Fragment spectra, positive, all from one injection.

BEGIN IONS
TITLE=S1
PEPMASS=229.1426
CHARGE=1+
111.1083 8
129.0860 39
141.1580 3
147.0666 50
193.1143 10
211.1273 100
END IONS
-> Best ion formula, uncertain: C12H21O4+. A better scan would help confirm this. Some main peaks are unassigned, so the spectrum may be mixed. Eluted at 438 s.

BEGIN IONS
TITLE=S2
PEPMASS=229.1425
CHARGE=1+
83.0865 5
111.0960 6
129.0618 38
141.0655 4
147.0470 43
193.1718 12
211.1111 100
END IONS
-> Best ion formula, uncertain: C12H21O4+. A better scan would help confirm this. Some main peaks are unassigned, so the spectrum may be mixed. Eluted at 441 s.

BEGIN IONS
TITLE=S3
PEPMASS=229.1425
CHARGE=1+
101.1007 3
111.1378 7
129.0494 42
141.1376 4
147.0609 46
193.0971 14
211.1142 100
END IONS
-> Best ion formula, uncertain: C12H21O4+. A better scan would help confirm this. Some main peaks are unassigned, so the spectrum may be mixed. Eluted at 433 s.

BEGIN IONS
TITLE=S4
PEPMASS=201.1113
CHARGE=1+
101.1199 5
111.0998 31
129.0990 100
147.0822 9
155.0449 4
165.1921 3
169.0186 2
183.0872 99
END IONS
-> Best ion formula, uncertain: C10H17O4+. A better scan would help confirm this. Some main peaks are unassigned, so the spectrum may be mixed. Eluted at 434 s.

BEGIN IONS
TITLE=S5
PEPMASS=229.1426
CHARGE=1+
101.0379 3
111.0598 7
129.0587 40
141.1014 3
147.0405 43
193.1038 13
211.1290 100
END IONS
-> Best ion formula, uncertain: C12H21O4+. A better scan would help confirm this. Eluted at 432 s.

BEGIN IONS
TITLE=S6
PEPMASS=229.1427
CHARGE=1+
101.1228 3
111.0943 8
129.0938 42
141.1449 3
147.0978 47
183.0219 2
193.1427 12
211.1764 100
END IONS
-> Best ion formula, uncertain: C12H21O4+. A better scan would help confirm this. Some main peaks are unassigned, so the spectrum may be mixed. Eluted at 440 s.

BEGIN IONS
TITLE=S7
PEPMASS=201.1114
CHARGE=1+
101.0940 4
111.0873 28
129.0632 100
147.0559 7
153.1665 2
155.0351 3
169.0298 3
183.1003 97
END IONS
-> Best ion formula, uncertain: C10H17O4+. A better scan would help confirm this. Some main peaks are unassigned, so the spectrum may be mixed. Eluted at 432 s.

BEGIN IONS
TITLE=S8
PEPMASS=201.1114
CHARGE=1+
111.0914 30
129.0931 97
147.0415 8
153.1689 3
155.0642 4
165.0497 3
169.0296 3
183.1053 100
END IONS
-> Best ion formula, uncertain: C10H17O4+. A better scan would help confirm this. Some main peaks are unassigned, so the spectrum may be mixed. Eluted at 435 s.

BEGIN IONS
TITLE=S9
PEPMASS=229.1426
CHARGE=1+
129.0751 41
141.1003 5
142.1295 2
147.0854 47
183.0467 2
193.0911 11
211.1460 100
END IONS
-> Best ion formula, uncertain: C12H21O4+. A better scan would help confirm this. Some main peaks are unassigned, so the spectrum may be mixed. Eluted at 439 s.

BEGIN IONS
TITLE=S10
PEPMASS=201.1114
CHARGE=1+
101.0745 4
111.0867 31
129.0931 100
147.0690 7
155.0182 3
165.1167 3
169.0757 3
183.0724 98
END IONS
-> Best ion formula, uncertain: C10H17O4+. A better scan would help confirm this. Some main peaks are unassigned, so the spectrum may be mixed. Eluted at 430 s.

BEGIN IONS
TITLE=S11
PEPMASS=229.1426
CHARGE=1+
83.1058 5
111.0772 8
129.0839 38
147.0638 46 C6H11O4+ (C6H10 lost)
183.0869 2
193.1175 14
211.1323 100 C12H19O3+ (H2O lost)
END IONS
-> C12H21O4+; most likely C12H20O4 as [M+H]+. No structure assigned. Eluted at 434 s.

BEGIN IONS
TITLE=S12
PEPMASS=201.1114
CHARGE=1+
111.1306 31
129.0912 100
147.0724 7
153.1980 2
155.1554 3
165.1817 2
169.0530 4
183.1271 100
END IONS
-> Best ion formula, uncertain: C10H17O4+. A better scan would help confirm this. Some main peaks are unassigned, so the spectrum may be mixed. Eluted at 440 s.

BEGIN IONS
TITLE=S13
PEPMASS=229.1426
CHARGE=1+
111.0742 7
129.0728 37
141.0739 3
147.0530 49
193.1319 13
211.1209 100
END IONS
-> Composition C12H21O4+; not identified further. A better scan would help confirm this. Some main peaks are unassigned, so the spectrum may be mixed. Eluted at 435 s.

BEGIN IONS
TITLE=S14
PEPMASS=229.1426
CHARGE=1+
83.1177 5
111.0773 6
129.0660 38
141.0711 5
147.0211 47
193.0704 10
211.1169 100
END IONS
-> Best ion formula, uncertain: C12H21O4+. A better scan would help confirm this. Some main peaks are unassigned, so the spectrum may be mixed. Eluted at 437 s.

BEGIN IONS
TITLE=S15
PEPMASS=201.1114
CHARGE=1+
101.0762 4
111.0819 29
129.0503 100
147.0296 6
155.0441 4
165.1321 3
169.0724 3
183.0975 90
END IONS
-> Best ion formula, uncertain: C10H17O4+. A better scan would help confirm this. Eluted at 431 s.

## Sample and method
Mass spectrometer: LTQ Orbitrap Velos (Thermo Scientific)
Preparation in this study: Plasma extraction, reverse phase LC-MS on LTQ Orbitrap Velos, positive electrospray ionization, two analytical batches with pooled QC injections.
Run details: run type: pooled QC
Study: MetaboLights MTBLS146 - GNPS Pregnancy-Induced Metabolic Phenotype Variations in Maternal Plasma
